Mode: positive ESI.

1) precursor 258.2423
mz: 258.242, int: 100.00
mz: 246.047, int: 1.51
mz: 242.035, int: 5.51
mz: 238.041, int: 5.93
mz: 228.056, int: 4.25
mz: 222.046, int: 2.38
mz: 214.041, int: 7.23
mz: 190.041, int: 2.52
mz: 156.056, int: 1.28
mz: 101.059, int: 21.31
Tentative composition C15H32NO2+. RT = 6.1 min

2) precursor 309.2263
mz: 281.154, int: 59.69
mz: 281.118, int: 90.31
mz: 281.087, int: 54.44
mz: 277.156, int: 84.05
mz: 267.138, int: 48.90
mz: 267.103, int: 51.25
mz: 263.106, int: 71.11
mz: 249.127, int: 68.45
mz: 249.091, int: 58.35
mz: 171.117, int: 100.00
Composition C15H33O6+; not identified further. A better scan would help confirm this. RT = 5.1 min

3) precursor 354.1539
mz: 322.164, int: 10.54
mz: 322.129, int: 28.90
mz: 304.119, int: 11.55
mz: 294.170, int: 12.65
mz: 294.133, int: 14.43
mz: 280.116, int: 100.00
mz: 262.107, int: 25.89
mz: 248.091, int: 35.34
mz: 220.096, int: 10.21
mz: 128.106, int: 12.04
Likely formula C17H23NO7 ([M+H]+, ion C17H24NO7+). Confidence 0.85. RT = 5.2 min.
Fragment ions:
- 128.106: C7H14NO+
- 220.096: C12H14NO3+
- 248.091: C13H14NO4+
- 262.107: C14H16NO4+
- 280.116: C14H18NO5+
- 294.133: C15H20NO5+

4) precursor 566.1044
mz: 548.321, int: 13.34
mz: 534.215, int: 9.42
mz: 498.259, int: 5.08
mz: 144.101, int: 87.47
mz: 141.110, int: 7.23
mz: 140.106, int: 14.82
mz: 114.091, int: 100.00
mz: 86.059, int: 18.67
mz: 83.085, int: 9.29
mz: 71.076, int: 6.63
Fragments with one fitting formula: 144.101 C7H14NO2+, 140.106 C8H14NO+, 114.091 C6H12NO+, 86.059 C4H8NO+, 83.085 C6H11+. Formula candidates: C29H21NNaO10+, score 0.23. RT = 5.6 min

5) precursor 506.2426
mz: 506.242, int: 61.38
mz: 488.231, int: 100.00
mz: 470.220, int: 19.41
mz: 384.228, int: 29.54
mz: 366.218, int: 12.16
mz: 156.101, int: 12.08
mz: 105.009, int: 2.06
Neutral losses: H2O to 488.231, 2 H2O to 470.220. Fragments with one fitting formula: 156.101 C8H14NO2+. RT = 6.1 min

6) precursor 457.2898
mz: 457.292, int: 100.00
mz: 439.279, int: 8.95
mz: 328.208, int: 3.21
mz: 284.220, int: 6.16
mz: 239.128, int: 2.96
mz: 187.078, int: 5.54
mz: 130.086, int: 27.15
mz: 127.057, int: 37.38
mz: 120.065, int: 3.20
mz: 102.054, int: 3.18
Neutral losses: H2O to 439.279. Fragments with one fitting formula: 130.086 C6H12NO2+, 120.065 C4H10NO3+, 102.054 C4H8NO2+. RT = 5.1 min

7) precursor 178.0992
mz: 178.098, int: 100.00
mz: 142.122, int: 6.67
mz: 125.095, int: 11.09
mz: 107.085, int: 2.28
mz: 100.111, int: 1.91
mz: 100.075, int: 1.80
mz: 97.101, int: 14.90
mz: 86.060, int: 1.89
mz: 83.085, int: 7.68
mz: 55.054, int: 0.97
Tentatively 8-chlorooctanamide, NC(=O)CCCCCCCCl (C8H16ClNO, [M+H]+). Confidence 0.64. RT = 5.9 min.
Possible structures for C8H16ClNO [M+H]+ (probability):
- 8-chlorooctanamide, NC(=O)CCCCCCCCl (0.64)
- other (0.36)
Fragment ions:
- 55.054: C4H7+
- 83.085: C6H11+
- 86.060: C4H8NO+
- 97.101: C7H13+
- 100.075: C5H10NO+
- 100.111: C6H14N+
- 142.122: C8H16NO+
- 178.098: C8H17ClNO+ (precursor)

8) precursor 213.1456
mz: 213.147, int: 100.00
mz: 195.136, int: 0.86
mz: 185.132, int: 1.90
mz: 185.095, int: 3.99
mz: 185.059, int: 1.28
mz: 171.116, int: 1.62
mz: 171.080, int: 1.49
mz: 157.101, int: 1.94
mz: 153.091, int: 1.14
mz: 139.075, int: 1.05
Fragments with one fitting formula: 153.091 C9H13O2+. RT = 6.4 min

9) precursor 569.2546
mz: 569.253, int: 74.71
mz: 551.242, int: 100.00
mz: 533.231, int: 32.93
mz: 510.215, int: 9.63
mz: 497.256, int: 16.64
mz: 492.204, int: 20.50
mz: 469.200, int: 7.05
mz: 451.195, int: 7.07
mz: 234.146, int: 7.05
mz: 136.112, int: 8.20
Neutral losses: H2O to 551.242, 2 H2O to 533.231. Fragments with one fitting formula: 136.112 C9H14N+. RT = 6.0 min

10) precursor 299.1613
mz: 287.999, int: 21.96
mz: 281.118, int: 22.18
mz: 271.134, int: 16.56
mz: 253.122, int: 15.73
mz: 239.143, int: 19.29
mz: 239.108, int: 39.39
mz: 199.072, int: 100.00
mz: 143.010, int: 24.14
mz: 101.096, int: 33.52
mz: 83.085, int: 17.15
Tentatively Bis(2-butoxyethyl) hydrogen phosphate, CCCCOCCOP(=O)(O)OCCOCCCC (C12H27O6P, [M+H]+). RT = 5.8 min

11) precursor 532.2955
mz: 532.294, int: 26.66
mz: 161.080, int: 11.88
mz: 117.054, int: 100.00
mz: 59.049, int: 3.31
Likely COC(=O)COCCOCCOCCOCCOCCOCCOCCOCCOCC(=O)OC (C22H42O13, [M+NH4]+). Confidence 0.74. RT = 5.1 min.
Possible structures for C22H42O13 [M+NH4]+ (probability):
- COC(=O)COCCOCCOCCOCCOCCOCCOCCOCCOCC(=O)OC (0.74)
- O=C(O)CCOCCOCCOCCOCCOCCOCCOCCOCCOCCC(=O)O (0.03)
- other (0.23)
Fragment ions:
- 117.054: C5H9O3+ from *CCOCC(=O)OC
- 161.080: C7H13O4+ from *CCOCCOCC(=O)OC
- 532.294: C22H46NO13+ (precursor)

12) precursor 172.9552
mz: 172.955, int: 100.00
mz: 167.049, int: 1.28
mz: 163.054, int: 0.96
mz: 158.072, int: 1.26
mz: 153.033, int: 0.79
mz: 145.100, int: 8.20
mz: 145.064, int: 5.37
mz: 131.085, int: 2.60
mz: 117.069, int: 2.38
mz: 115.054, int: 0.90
Unassigned. RT = 6.0 min

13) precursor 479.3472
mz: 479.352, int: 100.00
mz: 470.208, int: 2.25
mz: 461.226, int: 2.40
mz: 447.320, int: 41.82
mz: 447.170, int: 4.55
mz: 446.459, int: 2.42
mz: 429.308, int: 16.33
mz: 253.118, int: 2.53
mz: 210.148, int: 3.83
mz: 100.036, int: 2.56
Neutral losses: CH4O to 447.320. Formula candidates: C27H47N2O5+, score 0.23. RT = 6.3 min

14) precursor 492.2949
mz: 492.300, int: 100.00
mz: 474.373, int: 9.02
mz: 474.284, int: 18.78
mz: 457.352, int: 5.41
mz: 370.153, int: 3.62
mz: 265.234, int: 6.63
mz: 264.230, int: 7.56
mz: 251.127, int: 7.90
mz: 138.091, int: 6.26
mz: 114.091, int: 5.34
Tentative composition C27H42NO7+. Confidence 0.81. RT = 5.4 min.
Fragment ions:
- 114.091: C6H12NO+
- 138.091: C8H12NO+
- 251.127: C14H19O4+
- 264.230: C17H30NO+
- 474.284: C27H40NO6+

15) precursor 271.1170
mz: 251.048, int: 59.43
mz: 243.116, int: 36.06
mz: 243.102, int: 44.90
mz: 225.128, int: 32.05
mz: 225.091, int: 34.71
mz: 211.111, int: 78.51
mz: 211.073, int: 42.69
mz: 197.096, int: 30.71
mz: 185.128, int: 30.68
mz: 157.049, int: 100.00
No annotation. RT = 5.1 min

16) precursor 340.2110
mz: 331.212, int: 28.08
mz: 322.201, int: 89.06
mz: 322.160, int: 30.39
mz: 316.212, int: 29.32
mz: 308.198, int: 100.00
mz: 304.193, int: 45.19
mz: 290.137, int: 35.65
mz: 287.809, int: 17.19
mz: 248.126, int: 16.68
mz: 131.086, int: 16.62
Tentative composition C18H30NO5+. RT = 5.6 min

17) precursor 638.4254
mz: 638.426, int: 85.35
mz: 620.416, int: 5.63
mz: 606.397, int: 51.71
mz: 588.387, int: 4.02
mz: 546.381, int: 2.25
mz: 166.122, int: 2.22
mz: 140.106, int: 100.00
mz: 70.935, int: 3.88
Neutral losses: CH4O to 606.397. Fragments with one fitting formula: 140.106 C8H14NO+. RT = 6.0 min

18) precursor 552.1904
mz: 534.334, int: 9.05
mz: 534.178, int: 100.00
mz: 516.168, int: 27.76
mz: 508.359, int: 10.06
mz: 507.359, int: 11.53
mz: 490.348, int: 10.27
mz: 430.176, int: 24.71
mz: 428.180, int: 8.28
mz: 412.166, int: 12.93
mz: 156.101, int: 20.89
Neutral losses: H2O to 534.178, 2 H2O to 516.168. Fragments with one fitting formula: 156.101 C8H14NO2+. Formula candidates: C26H36NO8P2+, score 0.45. RT = 6.2 min

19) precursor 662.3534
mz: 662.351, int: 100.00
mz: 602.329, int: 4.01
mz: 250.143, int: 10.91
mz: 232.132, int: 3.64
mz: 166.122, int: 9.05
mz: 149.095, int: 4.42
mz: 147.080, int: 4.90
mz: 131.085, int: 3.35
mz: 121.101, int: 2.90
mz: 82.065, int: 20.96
Neutral losses: C2H4O2 to 602.329. Fragments with one fitting formula: 166.122 C10H16NO+, 149.095 C10H13O+, 131.085 C10H11+, 121.101 C9H13+, 82.065 C5H8N+. Formula candidates: C35H52NO11+, score 0.36. RT = 6.4 min

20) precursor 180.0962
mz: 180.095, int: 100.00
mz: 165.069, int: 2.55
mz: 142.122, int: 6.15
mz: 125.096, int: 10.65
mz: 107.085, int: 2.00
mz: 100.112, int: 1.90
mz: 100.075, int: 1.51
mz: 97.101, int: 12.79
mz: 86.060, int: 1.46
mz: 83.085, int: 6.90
Tentatively 8-chlorooctanamide, NC(=O)CCCCCCCCl (C8H16ClNO, [M+H]+). The selected precursor is its M+2 isotope peak. Confidence 0.52. RT = 5.9 min

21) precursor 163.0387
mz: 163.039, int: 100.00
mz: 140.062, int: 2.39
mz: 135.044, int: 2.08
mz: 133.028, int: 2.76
Composition C9H7O3+; not identified further. Confidence 0.99. RT = 6.2 min.
Possible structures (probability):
- 3-hydroxy-4-methoxy-3H-2-benzofuran-1-one, COc1cccc2c1C(O)OC2=O as [M+H-H2O]+ (0.28)
- 7H-chromene-5,6-dione, O=C1CC=C2OC=CC=C2C1=O as [M+H]+ (0.07)
- other (0.65)
Fragment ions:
- 133.028: C8H5O2+
- 135.044: C8H7O2+
- 163.039: C9H7O3+ (precursor)

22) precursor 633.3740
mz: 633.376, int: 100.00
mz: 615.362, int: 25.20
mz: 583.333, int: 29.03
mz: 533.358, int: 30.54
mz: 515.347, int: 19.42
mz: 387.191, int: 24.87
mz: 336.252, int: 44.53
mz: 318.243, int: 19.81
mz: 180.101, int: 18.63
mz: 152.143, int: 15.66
Neutral losses: H2O to 615.362. Fragments with one fitting formula: 152.143 C10H18N+. RT = 6.2 min

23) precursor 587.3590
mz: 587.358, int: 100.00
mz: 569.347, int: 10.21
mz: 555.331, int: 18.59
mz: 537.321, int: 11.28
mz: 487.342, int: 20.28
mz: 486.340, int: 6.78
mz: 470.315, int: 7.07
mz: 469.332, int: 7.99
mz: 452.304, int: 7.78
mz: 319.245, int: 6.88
Neutral losses: H2O to 569.347, CH4O to 555.331. RT = 6.4 min

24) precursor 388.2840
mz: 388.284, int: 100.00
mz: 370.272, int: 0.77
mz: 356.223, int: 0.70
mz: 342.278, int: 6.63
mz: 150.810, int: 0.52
Likely formula C24H37NO3 ([M+H]+, ion C24H38NO3+). Confidence 0.78. RT = 5.9 min.
Possible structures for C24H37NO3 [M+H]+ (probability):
- CC(C)CN1CC2=C(CCC3C2(C)CCC2C(C)(C(=O)O)CCCC23C)C1=O (0.39)
- CC(C)CN1CC2=C(C1=O)C1(C)CCC3C(C)(C(=O)O)CCCC3(C)C1CC2 (0.21)
- other (0.40)
Fragment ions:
- 342.278: C23H36NO+
- 370.272: C24H36NO2+
- 388.284: C24H38NO3+ (precursor)

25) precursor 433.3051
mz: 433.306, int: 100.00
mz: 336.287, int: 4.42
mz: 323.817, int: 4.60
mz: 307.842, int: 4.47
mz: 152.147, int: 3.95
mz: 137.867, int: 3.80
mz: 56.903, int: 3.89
Composition C25H41N2O4+; not identified further. A better scan would help confirm this. RT = 5.1 min

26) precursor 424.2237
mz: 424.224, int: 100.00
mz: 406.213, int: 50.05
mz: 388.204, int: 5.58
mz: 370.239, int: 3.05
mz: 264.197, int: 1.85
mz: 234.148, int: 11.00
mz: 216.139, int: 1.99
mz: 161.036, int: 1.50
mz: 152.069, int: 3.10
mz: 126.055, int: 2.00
Likely formula C23H34ClNO4 ([M+H]+, ion C23H35ClNO4+). Confidence 0.87. RT = 5.0 min.
Fragment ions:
- 152.069: C8H10NO2+
- 234.148: C14H20NO2+
- 406.213: C23H33ClNO3+
- 424.224: C23H35ClNO4+ (precursor)

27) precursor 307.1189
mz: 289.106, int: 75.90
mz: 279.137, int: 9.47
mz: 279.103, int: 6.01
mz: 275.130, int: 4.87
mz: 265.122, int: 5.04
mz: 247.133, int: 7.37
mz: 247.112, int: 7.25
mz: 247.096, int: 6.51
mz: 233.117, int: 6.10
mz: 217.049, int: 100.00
Likely formula C16H18O6 ([M+H]+, ion C16H19O6+). Confidence 0.88. RT = 6.0 min.
Fragment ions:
- 217.049: C12H9O4+
- 233.117: C14H17O3+
- 247.096: C14H15O4+
- 289.106: C16H17O5+

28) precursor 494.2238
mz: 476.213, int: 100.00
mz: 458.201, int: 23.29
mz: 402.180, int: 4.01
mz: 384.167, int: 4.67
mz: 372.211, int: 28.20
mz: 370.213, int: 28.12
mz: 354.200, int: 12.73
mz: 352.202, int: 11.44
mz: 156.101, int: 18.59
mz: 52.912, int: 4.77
Neutral losses: H2O to 476.213, 2 H2O to 458.201. Fragments with one fitting formula: 156.101 C8H14NO2+. RT = 5.8 min

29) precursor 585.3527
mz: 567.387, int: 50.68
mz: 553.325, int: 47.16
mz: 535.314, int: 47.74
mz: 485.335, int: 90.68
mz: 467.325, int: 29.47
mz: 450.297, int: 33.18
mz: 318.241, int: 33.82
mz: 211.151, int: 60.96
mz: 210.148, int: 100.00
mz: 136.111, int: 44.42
Neutral losses: CH4O to 553.325. Fragments with one fitting formula: 136.111 C9H14N+. RT = 6.3 min

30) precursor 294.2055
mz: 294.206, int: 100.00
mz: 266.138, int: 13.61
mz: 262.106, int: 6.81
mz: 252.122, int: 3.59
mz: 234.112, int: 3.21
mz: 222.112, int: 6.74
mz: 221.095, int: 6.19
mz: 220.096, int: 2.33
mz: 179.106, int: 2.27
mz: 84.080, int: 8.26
Tentative composition C17H28NO3+. RT = 5.3 min

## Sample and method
Acquired on: LTQ Orbitrap Elite
Preparation in this study: Seawater dissolved organic matter extracted by PPL solid-phase extraction; DDA LC-MS/MS in positive mode on an LTQ Orbitrap Elite.
Run type: standard
Method: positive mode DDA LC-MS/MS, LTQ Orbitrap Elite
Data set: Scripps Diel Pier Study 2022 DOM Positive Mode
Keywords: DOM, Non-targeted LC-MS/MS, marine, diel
